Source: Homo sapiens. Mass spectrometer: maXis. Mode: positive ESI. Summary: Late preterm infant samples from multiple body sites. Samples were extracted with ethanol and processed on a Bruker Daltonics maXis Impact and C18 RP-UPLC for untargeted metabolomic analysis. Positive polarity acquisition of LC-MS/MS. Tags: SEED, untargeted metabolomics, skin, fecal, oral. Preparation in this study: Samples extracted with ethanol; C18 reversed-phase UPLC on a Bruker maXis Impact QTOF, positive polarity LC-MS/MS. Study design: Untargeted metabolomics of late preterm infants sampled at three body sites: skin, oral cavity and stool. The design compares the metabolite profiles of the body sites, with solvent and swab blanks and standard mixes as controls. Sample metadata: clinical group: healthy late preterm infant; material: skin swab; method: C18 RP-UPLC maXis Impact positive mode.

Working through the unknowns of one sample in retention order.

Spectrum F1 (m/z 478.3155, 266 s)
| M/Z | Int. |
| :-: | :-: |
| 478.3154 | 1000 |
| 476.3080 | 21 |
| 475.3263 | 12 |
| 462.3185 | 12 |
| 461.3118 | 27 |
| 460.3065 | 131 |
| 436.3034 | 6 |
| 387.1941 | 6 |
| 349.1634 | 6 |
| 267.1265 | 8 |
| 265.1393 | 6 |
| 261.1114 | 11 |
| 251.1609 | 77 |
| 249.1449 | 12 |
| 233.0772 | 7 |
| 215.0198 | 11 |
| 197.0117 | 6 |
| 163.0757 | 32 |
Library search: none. Tentative formulas, best first: C25H45NNaO6+ (score 0.36, explains 79%). Losses from the precursor: H2O to 460.3065.

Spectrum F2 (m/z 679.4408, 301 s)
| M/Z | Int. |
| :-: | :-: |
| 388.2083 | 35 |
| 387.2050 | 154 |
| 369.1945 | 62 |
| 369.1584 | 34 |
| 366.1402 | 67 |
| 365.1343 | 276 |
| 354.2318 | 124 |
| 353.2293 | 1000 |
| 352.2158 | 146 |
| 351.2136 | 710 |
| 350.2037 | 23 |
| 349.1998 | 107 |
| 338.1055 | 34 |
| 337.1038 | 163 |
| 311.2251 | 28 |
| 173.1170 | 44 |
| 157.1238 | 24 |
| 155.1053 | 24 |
Ion formula probably C36H64NaO10+. Estimated probability 0.60.
Peak formulas, by exact mass: 173.1170 = C9H17O3+; 369.1945 = C19H29O7+; 387.2050 = C19H31O8+

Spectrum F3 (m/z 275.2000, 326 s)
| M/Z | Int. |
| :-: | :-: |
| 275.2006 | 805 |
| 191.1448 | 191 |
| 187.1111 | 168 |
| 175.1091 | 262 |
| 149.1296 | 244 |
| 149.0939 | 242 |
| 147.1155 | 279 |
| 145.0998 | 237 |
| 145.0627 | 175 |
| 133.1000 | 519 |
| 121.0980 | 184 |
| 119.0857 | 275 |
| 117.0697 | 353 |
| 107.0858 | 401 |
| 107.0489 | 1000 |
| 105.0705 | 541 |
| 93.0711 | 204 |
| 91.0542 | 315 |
Ion formula probably C18H27O2+. Estimated probability 0.82.
Peak formulas, by exact mass: 91.0542 = C7H7+; 93.0711 = C7H9+; 105.0705 = C8H9+; 107.0489 = C7H7O+; 107.0858 = C8H11+; 117.0697 = C9H9+; 119.0857 = C9H11+; 133.1000 = C10H13+; 145.0998 = C11H13+; 147.1155 = C11H15+; 187.1111 = C13H15O+; 191.1448 = C13H19O+; 275.2006 = C18H27O2+ (precursor)

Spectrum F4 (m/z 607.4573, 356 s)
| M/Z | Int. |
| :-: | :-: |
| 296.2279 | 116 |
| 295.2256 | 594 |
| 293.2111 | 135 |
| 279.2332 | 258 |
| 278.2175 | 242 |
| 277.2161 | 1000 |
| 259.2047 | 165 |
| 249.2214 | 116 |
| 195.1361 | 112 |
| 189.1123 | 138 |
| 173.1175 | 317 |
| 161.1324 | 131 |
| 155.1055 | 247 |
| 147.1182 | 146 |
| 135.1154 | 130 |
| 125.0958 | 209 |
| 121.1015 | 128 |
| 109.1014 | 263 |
Ion formula probably C36H63O7+. Estimated probability 0.63.
Peak formulas, by exact mass: 109.1014 = C8H13+; 121.1015 = C9H13+; 125.0958 = C8H13O+; 135.1154 = C10H15+; 147.1182 = C11H15+; 155.1055 = C9H15O2+; 161.1324 = C12H17+; 173.1175 = C9H17O3+; 189.1123 = C9H17O4+; 195.1361 = C12H19O2+; 249.2214 = C17H29O+; 259.2047 = C18H27O+; 277.2161 = C18H29O2+; 279.2332 = C18H31O2+; 293.2111 = C18H29O3+; 295.2256 = C18H31O3+

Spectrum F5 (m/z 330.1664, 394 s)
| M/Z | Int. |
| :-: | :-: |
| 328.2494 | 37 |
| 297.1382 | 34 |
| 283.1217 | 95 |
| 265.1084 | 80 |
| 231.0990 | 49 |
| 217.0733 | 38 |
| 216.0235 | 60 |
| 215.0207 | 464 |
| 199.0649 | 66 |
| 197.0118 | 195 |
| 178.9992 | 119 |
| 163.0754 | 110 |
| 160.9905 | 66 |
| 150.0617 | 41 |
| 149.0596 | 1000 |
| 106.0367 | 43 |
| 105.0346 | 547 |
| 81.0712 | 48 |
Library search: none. Tentative formulas, best first: C19H24NO4+ (score 0.16, explains 71%).
